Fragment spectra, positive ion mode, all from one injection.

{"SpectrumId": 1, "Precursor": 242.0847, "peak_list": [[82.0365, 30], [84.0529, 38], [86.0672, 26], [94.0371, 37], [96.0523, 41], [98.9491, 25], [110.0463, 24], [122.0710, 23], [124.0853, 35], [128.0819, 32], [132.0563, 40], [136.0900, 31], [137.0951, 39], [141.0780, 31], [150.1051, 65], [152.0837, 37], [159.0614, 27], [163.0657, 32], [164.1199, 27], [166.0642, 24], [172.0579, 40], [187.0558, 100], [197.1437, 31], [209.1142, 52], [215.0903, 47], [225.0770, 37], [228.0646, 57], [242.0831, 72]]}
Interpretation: Unknown. tR 40 s.

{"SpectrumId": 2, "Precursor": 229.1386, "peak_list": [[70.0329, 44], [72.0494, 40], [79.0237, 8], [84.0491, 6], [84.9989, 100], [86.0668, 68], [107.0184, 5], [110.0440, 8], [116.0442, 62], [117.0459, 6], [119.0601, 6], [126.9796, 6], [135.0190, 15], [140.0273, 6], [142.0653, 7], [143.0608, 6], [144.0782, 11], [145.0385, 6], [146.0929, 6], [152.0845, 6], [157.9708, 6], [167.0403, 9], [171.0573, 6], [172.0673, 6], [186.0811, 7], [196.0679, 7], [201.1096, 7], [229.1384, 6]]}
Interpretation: No annotation. tR 53 s.

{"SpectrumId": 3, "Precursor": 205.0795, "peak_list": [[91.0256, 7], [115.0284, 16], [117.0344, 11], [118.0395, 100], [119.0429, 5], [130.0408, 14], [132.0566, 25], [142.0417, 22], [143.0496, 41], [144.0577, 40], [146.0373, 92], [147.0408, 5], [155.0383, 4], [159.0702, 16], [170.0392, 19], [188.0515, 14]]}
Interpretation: Losses from the precursor: NH3 to 188.0515. tR 61 s.

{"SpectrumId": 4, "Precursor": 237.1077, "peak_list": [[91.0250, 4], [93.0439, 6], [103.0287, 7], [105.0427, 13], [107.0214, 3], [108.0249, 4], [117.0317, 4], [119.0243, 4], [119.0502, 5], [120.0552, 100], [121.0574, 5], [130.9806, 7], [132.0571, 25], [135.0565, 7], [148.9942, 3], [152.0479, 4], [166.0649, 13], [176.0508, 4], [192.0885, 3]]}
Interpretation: Low-mass fragments fit 120.0552 C6H6N3+. tR 64 s.

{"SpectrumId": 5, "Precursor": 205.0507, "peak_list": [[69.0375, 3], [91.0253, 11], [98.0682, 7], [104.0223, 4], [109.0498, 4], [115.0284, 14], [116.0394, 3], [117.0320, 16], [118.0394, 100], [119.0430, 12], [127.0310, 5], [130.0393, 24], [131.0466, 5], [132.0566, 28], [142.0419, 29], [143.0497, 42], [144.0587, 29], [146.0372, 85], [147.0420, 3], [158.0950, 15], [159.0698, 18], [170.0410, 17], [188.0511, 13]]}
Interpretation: Tentative composition C11H9O4+. Much of the strong signal is not assigned to this ion. tR 67 s.

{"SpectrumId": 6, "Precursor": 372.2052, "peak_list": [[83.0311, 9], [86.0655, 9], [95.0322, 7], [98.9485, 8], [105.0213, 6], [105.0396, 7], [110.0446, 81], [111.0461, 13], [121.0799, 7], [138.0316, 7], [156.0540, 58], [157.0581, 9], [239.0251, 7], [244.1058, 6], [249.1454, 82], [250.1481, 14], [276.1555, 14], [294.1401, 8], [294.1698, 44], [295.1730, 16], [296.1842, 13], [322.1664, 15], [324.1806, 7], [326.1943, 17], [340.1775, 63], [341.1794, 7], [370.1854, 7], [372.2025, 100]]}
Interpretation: Losses from the precursor: CH4O to 340.1775. tR 76 s.

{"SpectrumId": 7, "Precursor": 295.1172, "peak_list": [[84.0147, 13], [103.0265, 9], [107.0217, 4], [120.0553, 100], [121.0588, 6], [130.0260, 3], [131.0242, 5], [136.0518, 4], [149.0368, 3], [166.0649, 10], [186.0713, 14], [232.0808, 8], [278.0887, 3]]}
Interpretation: Formula candidates: C14H16N4NaO2+, score 0.11. Low-mass fragments fit 120.0553 C6H6N3+. tR 93 s.

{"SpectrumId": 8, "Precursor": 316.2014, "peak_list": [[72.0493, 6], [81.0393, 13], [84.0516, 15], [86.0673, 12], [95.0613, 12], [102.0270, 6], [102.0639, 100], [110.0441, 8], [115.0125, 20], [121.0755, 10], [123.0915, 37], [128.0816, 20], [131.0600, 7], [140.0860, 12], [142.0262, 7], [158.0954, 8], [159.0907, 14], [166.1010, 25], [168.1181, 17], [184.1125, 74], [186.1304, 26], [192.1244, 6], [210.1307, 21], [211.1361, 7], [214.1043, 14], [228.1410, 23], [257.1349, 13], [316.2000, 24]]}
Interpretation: Low-mass fragments fit 131.0600 C8H7N2+, 128.0816 C5H10N3O+, 123.0915 C7H11N2+, 121.0755 C7H9N2+. tR 142 s.

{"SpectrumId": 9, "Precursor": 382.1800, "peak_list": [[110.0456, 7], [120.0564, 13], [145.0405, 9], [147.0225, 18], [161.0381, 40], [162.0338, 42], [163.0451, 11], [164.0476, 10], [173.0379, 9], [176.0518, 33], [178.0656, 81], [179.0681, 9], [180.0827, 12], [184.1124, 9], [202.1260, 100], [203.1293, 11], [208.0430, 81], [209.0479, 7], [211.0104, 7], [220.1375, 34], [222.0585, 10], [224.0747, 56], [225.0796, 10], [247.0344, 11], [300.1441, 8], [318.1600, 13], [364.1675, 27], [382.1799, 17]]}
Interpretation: Formula candidates: C18H28N3O4S+, score 0.30. Losses from the precursor: H2O to 364.1675. tR 158 s.

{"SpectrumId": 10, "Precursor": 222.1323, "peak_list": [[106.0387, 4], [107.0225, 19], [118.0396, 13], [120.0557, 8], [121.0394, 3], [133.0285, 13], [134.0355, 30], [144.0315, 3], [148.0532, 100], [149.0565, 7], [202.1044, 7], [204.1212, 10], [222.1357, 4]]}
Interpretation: Losses from the precursor: H2O to 204.1212. tR 166 s.

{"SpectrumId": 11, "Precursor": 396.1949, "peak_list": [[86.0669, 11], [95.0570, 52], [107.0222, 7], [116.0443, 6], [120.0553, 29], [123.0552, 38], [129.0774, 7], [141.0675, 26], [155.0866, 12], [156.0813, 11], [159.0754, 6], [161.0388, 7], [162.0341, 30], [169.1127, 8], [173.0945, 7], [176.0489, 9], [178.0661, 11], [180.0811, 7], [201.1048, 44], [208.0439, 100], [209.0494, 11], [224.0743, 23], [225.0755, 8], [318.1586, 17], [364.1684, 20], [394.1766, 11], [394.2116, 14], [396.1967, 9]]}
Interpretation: Losses from the precursor: CH4O to 364.1684. Low-mass fragments fit 156.0813 C11H10N+, 120.0553 C6H6N3+. tR 175 s.

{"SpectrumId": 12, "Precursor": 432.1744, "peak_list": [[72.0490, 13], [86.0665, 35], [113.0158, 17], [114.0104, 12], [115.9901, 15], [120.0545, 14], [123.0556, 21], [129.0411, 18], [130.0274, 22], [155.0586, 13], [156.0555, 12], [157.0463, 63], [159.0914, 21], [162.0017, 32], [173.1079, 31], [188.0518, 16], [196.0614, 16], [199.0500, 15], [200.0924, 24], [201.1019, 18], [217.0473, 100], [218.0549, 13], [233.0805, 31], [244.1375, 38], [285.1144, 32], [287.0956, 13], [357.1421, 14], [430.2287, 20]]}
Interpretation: Losses from the precursor: C2H5NO2 to 357.1421. Low-mass fragments fit 159.0914 C10H11N2+, 156.0555 C9H6N3+, 123.0556 C6H7N2O+. tR 178 s.

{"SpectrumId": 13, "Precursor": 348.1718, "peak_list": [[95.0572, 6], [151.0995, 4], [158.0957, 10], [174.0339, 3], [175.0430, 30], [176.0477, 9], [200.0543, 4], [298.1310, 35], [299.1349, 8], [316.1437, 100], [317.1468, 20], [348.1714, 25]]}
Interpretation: Losses from the precursor: CH4O to 316.1437. Low-mass fragments fit 158.0957 C11H12N+. tR 182 s.

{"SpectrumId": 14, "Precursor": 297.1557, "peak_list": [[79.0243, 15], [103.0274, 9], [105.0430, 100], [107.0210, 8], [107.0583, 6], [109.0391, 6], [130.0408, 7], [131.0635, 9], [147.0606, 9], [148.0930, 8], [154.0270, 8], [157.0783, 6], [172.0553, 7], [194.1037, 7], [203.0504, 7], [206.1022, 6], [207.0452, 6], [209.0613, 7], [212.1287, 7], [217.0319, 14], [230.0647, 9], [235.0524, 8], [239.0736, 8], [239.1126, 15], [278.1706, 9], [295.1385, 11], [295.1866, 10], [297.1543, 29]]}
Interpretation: Low-mass fragments fit 109.0391 C5H5N2O+. tR 185 s.

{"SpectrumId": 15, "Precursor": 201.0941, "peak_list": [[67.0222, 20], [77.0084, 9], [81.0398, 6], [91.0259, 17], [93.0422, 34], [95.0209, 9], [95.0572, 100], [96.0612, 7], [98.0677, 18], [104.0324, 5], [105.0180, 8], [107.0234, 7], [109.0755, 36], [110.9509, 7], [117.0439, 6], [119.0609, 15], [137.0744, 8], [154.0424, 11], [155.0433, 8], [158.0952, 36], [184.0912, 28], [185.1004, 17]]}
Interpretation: Unknown. tR 200 s.

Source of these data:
Organism: Craterellus tubaeformis
Mass spectrometer: impact HD
This injection: setting: wild collected, mushroom festival, rural; extract: methanol; material: mushroom fruiting body tissue
Dataset: Mount Pisgah Mushrooms 2019 Samples
